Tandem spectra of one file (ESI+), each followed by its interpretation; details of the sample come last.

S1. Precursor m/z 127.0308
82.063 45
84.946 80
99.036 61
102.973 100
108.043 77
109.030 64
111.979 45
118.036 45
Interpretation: Likely inorganic or metal-containing ion. A better scan would help confirm this. RT 66 s.

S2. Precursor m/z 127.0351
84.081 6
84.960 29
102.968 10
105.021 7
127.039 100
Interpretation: Likely inorganic or metal-containing ion. A better scan would help confirm this. RT 47 s.

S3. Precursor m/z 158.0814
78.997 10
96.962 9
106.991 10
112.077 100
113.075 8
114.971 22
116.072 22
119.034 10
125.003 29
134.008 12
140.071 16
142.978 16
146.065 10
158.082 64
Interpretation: Likely N-acetylproline, CC(=O)N1CCCC1C(=O)O (C7H11NO3, [M+H]+). Likely class: Carboxylic acids and derivatives. A better scan would help confirm this. RT 36 s.
Assigned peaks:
  112.077: C6H10NO+ loss of CH2O2
  116.072: C5H10NO2+ loss of C2H2O
  140.071: C7H10NO2+ loss of H2O
  158.082: precursor
Chance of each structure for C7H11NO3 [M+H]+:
  N-acetylproline, CC(=O)N1CCCC1C(=O)O 0.81
  something else 0.19

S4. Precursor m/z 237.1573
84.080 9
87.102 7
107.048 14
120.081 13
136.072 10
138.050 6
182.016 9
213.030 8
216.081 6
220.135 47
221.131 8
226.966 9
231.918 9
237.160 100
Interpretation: Ion formula probably C13H21N2O2+. RT 42 s.

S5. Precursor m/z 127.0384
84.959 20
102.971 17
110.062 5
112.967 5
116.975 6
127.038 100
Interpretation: Ion formula probably C6H7O3+. A better scan would help confirm this. RT 95 s.

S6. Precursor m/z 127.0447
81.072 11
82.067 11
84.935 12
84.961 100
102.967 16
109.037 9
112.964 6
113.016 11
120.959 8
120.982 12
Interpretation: Likely inorganic or metal-containing ion. RT 88 s.

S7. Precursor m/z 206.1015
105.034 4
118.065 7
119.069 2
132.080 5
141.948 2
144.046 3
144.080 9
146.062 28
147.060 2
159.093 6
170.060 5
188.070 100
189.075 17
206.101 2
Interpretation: No formula scored well. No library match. RT 59 s.

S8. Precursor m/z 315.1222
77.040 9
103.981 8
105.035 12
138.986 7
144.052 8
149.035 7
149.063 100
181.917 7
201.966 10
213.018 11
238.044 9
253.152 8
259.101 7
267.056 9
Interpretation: Ion formula probably C18H19O5+. Some main peaks are unassigned, so the spectrum may be mixed. RT 64 s.

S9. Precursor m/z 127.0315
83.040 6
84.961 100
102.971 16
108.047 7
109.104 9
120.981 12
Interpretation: Likely inorganic or metal-containing ion. RT 88 s.

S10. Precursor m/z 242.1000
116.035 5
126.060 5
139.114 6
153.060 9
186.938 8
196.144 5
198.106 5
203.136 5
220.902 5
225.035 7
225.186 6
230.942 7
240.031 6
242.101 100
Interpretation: The ion is C9H17NNaO5+. This ion alone may not settle the call. RT 35 s.

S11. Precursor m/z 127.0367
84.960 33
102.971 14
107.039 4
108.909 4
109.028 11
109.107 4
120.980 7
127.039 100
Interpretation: Likely inorganic or metal-containing ion. RT 46 s.

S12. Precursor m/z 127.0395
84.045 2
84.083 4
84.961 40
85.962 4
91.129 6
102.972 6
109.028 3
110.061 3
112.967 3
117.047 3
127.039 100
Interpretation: Ion formula probably C6H7O3+. A better scan would help confirm this. RT 39 s.

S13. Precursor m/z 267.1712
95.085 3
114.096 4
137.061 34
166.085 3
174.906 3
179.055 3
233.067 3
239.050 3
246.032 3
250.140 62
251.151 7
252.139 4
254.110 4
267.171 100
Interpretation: The ion is C14H23N2O3+. A better scan would help confirm this. RT 63 s.

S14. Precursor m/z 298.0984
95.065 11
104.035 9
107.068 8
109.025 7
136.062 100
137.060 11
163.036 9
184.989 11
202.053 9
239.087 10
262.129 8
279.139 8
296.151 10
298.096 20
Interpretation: [M+H]+ of C11H15N5O3S; best candidate, uncertain: 5'-methylthioadenosine, CSCC1OC(n2cnc3c(N)ncnc32)C(O)C1O. A better scan would help confirm this. RT 67 s.
Assigned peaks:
  104.035: C3H6NO3+ loss of C8H10N4S
  136.062: C5H6N5+ loss of C6H10O3S
  137.060: C8H9O2+ loss of C3H7N5OS
  202.053: C8H12NO3S+ loss of C3H4N4
  298.096: precursor
Chance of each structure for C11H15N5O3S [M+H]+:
  5'-methylthioadenosine, CSCC1OC(n2cnc3c(N)ncnc32)C(O)C1O 0.53
  CSC1C(O)C(CO)OC1n1cnc2c(N)ncnc21 0.13
  CC1(n2cnc3c(N)ncnc32)OC(CO)C(O)C1S 0.05
  something else 0.29

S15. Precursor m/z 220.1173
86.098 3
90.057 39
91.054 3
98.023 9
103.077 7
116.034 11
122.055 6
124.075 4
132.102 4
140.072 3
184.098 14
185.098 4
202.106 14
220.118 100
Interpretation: Likely pantothenic acid, CC(C)(CO)C(O)C(=O)NCCC(=O)O (C9H17NO5, [M+H]+). Likely class: Organooxygen compounds. RT 36 s.
Assigned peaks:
  86.098: C5H12N+ loss of C4H6O5
  91.054: C7H7+ loss of C2H11NO5
  98.023: C4H4NO2+ loss of C5H14O3
  103.077: C5H11O2+ (*C(O)C(C)(C)CO)
  116.034: C4H6NO3+ (*C(=O)NCCC(=O)O)
  124.075: C7H10NO+ loss of C2H8O4
  132.102: C6H14NO2+ loss of C3H4O3
  140.072: C7H10NO2+ loss of C2H8O3
  184.098: C9H14NO3+ loss of 2 H2O
  202.106: C9H16NO4+ loss of H2O
  220.118: precursor
Chance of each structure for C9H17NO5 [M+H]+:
  pantothenic acid, CC(C)(CO)C(O)C(=O)NCCC(=O)O 0.87
  something else 0.13

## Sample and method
Organism or sample type: Homo sapiens
Acquired on: impact
This injection: extract: ethanol-water (9:1); material: feces; time: day 6; clinical group: healthy; method: C18 reverse phase, ESI positive, Maxis Impact HD
Dataset: Malawi Legume Study
